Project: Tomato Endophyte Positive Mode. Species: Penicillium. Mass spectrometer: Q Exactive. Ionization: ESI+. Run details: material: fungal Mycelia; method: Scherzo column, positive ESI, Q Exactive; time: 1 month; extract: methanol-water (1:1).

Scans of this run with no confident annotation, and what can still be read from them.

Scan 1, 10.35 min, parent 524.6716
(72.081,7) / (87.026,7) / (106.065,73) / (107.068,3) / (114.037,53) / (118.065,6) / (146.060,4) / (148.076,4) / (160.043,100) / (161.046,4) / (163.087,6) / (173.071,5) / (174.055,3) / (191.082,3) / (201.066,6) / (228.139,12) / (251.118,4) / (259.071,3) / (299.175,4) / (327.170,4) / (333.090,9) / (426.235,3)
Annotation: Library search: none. Formula: undetermined. Small ions: 118.065 C8H8N+, 106.065 C7H8N+, 72.081 C4H10N+.

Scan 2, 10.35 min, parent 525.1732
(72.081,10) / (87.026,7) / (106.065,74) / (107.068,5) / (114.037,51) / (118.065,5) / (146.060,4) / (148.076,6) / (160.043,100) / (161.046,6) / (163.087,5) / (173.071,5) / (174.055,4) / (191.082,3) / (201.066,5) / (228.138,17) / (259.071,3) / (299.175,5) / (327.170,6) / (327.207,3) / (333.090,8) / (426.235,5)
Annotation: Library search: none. Formula: undetermined. Small ions: 106.065 C7H8N+, 72.081 C4H10N+.

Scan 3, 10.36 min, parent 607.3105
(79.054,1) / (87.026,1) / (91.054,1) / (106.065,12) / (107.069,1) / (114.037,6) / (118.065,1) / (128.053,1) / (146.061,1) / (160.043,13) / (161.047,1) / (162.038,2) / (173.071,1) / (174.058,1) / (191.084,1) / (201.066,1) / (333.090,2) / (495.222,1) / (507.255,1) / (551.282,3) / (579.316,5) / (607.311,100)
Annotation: C31H44N4NaO7+; most likely C31H44N4O7 as [M+Na]+. No structure assigned. Another ion of the same compound would help confirm this.
Annotated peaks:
- 79.054 C6H7+
- 91.054 C7H7+
- 106.065 C7H8N+
- 118.065 C8H8N+
- 146.061 C9H8NO+
- 162.038 C3H9NNaO5+
- 173.071 C10H9N2O+
- 201.066 C11H9N2O2+
- 333.090 C24H13O2+
- 551.282 C28H40N4NaO6+ (loss of C3H4O)
- 579.316 C30H44N4NaO6+ (loss of CO)
- 607.311 C31H44N4NaO7+ precursor

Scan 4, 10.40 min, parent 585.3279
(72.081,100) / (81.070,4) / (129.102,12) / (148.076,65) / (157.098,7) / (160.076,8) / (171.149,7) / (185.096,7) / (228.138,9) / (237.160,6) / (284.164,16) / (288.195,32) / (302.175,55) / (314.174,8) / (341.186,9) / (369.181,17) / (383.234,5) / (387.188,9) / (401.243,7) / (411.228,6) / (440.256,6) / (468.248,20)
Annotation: C31H45N4O7+; most likely C31H44N4O7 as [M+H]+. No structure assigned.
Annotated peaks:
- 72.081 C4H10N+
- 81.070 C6H9+
- 129.102 C6H13N2O+
- 148.076 C9H10NO+
- 157.098 C7H13N2O2+
- 160.076 C10H10NO+
- 171.149 C9H19N2O+
- 185.096 C13H13O+
- 228.138 C15H18NO+
- 237.160 C13H21N2O2+
- 284.164 C18H22NO2+
- 288.195 C18H26NO2+
- 302.175 C18H24NO3+
- 314.174 C19H24NO3+
- 341.186 C20H25N2O3+
- 369.181 C21H25N2O4+
- 383.234 C23H31N2O3+
- 387.188 C16H27N4O7+
- 401.243 C23H33N2O4+
- 411.228 C24H31N2O4+
- 440.256 C25H34N3O4+
- 468.248 C26H34N3O5+

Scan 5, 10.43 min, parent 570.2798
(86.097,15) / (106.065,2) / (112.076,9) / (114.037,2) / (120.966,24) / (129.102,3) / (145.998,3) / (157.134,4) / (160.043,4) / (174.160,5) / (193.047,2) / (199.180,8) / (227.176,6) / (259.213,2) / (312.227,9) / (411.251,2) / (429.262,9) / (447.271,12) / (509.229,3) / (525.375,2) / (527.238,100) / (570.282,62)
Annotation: Tentatively AKML D, CC1CCCC=CCCCCCCCCC(O)C(O)C2OC2C(OP(=O)(O)OCCN)CC=CC(=O)O1 or a related isomer (C26H46NO9P, [M+Na]+).
Annotated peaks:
- 86.097 C5H12N+
- 112.076 C6H10NO+
- 527.238 C24H41NaO9P+ (loss of C2H5N)
- 570.282 C26H46NNaO9P+ precursor
Candidates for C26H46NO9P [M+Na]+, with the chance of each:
- AKML D, CC1CCCC=CCCCCCCCCC(O)C(O)C2OC2C(OP(=O)(O)OCCN)CC=CC(=O)O1 0.43
- not listed 0.57

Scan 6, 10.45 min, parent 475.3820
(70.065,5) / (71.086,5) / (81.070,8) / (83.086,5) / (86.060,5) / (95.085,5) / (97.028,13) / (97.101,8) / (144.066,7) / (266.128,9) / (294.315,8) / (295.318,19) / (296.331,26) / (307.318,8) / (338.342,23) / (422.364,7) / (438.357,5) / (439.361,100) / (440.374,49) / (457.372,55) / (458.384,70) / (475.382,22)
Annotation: Tentative composition C26H52NO6+. What was isolated is the M+1 isotope of that ion.

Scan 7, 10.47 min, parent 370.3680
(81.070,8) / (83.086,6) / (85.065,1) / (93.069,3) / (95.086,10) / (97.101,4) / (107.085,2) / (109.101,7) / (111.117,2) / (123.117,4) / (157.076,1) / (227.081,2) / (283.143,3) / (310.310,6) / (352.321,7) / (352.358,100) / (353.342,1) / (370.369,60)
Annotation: Tentatively 3-hydroxyoctadecanoyl amylamine, CCCCCCCCCCCCCCCC(O)CC(=O)NCCCCC or a related isomer (C23H47NO2, [M+H]+).
Annotated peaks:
- 81.070 C6H9+
- 83.086 C6H11+
- 95.086 C7H11+
- 97.101 C7H13+
- 109.101 C8H13+
- 310.310 C20H40NO+ (loss of C3H8O)
- 352.358 C23H46NO+ (loss of H2O)
- 370.369 C23H48NO2+ precursor

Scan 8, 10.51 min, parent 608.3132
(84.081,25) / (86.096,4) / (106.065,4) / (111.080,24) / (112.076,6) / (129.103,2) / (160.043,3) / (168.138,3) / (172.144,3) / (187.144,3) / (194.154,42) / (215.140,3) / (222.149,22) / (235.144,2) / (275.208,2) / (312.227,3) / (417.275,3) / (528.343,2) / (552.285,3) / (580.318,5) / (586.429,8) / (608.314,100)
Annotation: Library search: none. Formula: undetermined. Neutral losses: CO to 580.318. Small ions: 172.144 C8H18N3O+, 168.138 C10H18NO+, 129.103 C6H13N2O+, 112.076 C6H10NO+, 111.080 C7H11O+, 106.065 C7H8N+, 86.096 C5H12N+, 84.081 C5H10N+. Often a marker: 84.081 (lysine or pipecolate immonium); isomers are possible.
